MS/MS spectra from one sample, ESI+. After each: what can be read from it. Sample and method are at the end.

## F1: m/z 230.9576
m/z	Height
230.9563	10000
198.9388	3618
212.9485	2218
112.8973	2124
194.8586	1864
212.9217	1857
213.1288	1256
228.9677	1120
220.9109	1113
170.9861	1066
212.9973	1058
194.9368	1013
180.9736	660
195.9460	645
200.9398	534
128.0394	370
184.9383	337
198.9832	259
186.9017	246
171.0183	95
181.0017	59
Likely inorganic or metal-containing ion. RT 1453 s.

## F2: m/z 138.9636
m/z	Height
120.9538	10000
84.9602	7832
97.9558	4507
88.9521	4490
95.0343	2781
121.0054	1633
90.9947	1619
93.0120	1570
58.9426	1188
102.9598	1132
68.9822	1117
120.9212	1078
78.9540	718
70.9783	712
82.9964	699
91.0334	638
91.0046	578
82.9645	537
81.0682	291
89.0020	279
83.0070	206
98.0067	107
Likely inorganic or metal-containing ion. RT 1472 s.

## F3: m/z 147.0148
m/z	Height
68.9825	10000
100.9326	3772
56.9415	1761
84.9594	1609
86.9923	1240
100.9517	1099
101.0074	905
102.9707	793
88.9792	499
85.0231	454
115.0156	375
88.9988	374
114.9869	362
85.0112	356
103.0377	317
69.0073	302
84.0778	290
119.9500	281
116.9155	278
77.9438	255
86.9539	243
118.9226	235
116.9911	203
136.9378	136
Likely inorganic or metal-containing ion. RT 1479 s.

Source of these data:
Organism or sample type: Mus musculus
Mass spectrometer: 6545 Q-TOF LC/MS
Sample metadata: latitude and longitude as deposited: 40.00 N, 83.02 W; material: bronchoalveolar lavage fluid; extract: chloroform-methanol-water (1:3:1); treatment: untreated control; health: healthy
Project: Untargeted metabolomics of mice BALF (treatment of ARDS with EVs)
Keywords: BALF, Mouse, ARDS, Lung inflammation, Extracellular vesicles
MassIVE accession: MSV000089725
